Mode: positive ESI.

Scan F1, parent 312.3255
85.1007 0.66 [C6H13+]
88.0753 2.70 [C4H10NO+]
102.0912 1.74 [C5H12NO+]
312.3255 100.00 [precursor]
Which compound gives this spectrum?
Tentatively 4-hexadecylmorpholine, CCCCCCCCCCCCCCCCN1CCOCC1 or a related isomer (C20H41NO, [M+H]+). Confidence 0.53. Retention time: 22.1 min.
Structure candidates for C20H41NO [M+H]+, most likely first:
- 4-hexadecylmorpholine, CCCCCCCCCCCCCCCCN1CCOCC1 (53%)
- Icosanamide, CCCCCCCCCCCCCCCCCCCC(N)=O (7%)
- 4-(3-pentylundecyl)morpholine, CCCCCCCCC(CCCCC)CCN1CCOCC1 (4%)
- other (36%)

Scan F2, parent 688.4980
81.0696 9.39 [C6H9+]
83.0852 12.94 [C6H11+]
89.0596 8.30
95.0851 8.27 [C7H11+]
97.1008 24.68 [C7H13+]
125.0957 54.98 [C8H13O+]
143.1060 9.16 [C8H15O2+]
153.0911 10.47 [C9H13O2+]
171.1010 18.97 [C9H15O3+]
189.1117 68.02 [C9H17O4+]
227.1271 100.00 [C12H19O4+]
245.1377 13.34 [C12H21O5+]
397.2226 13.70
483.3656 13.85
What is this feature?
Ion formula probably C37H70NO10+. Retention time: 21.8 min.

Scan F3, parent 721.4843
97.1005 11.24 [C7H13+]
125.0959 29.83 [C8H13O+]
189.1115 32.45 [C9H17O4+]
193.0819 7.77
211.0936 100.00 [C9H16NaO4+]
227.1272 62.21 [C12H19O4+]
249.1083 11.69
345.0780 7.42 [C12H18NaO10+]
437.2141 61.38 [C21H34NaO8+]
511.3955 19.43 [C28H56NaO6+]
533.3798 60.84 [C30H54NaO6+]
559.2563 7.88
594.1243 7.70
721.4811 28.25 [precursor]
Which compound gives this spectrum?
Ion formula probably C39H70NaO10+. Confidence 0.66. Retention time: 22.3 min.

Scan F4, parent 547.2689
461.1959 2.50 [C29H25N4O2+]
473.1938 4.27
475.2109 5.19 [C30H27N4O2+]
476.2085 8.06 [C31H28N2O3+•]
487.2537 6.74
488.2522 3.58
491.2405 4.97
504.2516 13.94
515.2430 6.61 [C33H31N4O2+]
516.2514 12.05 [C33H32N4O2+•]
517.2568 3.47
519.2754 11.28 [C33H35N4O2+]
532.2461 6.54 [C33H32N4O3+•]
547.2692 100.00 [precursor]
Identity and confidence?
Ion formula probably C34H35N4O3+. Confidence 0.54. Retention time: 22.2 min.
Structure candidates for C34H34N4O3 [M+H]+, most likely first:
- C=CC1=C(C)C2=NC1=CC1=NC(=CC3=C(C)C4=C(O)C5(OC)C(=O)CCC6C(=C5C4=N3)NC(=C2)C6C)C(CC)=C1C (35%)
- other (65%)

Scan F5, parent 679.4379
83.0848 17.55 [C6H11+]
125.0959 26.54 [C8H13O+]
175.0960 27.86 [C8H15O4+]
189.1118 24.38 [C9H17O4+]
197.0779 83.11 [C8H14NaO4+]
211.0935 92.14 [C9H16NaO4+]
213.1120 42.68 [C11H17O4+]
227.1273 49.34 [C12H19O4+]
423.1976 100.00 [C20H32NaO8+]
469.3546 18.55
483.3721 16.05
491.3330 72.75 [C27H48NaO6+]
505.3481 67.58 [C28H50NaO6+]
679.4367 52.93 [precursor]
Identity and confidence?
Ion formula probably C36H64NaO10+. Retention time: 21.6 min.

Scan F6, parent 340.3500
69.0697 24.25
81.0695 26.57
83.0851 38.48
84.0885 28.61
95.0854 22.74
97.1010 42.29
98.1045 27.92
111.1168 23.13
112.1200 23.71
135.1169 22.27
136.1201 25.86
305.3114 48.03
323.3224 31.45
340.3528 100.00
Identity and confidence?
Neutral losses: NH3 to 323.3224. By mass alone: 135.1169 C10H15+, 111.1168 C8H15+, 97.1010 C7H13+, 95.0854 C7H11+, 83.0851 C6H11+, 81.0695 C6H9+, 69.0697 C5H9+. No confident formula. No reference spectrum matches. Retention time: 22.2 min.

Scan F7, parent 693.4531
95.0852 7.47 [C7H11+]
97.1009 12.76 [C7H13+]
125.0958 29.81 [C8H13O+]
171.1012 9.97 [C9H15O3+]
189.1119 29.32 [C9H17O4+]
211.0937 100.00 [C9H16NaO4+]
212.0978 7.58
227.1273 53.37 [C12H19O4+]
249.1091 14.09 [C12H18NaO4+]
437.2133 28.10 [C21H34NaO8+]
483.3680 22.27 [C28H51O6+]
505.3488 68.51 [C28H50NaO6+]
506.3513 21.34
693.4578 22.84 [precursor]
Identity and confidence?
Ion formula probably C37H66NaO10+. Retention time: 21.8 min.

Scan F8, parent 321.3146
69.0696 42.21 [C5H9+]
81.0695 36.50 [C6H9+]
83.0852 51.66 [C6H11+]
95.0852 50.63 [C7H11+]
97.1009 59.28 [C7H13+]
109.1009 40.92 [C8H13+]
111.0802 12.47 [C7H11O+]
111.1165 30.79 [C8H15+]
121.1008 22.56 [C9H13+]
123.1166 23.24 [C9H15+]
135.1165 25.32 [C10H15+]
149.1323 17.22 [C11H17+]
303.3042 37.13 [C22H39+]
321.3143 100.00 [precursor]
Annotation?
Likely formula C22H42O2 ([M+H-H2O]+, ion C22H41O+). Likely class: Fatty Acyls. Confidence 0.85. Retention time: 22.2 min.

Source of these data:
Source given for the study: environmental samples
MS platform: Q Exactive
Preparation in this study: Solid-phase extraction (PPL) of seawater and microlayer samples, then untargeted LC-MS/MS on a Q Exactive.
Setting: seaspray mesocosm
Extract: solid-phase extraction (PPL)
Material: dissolved organic matter
Study: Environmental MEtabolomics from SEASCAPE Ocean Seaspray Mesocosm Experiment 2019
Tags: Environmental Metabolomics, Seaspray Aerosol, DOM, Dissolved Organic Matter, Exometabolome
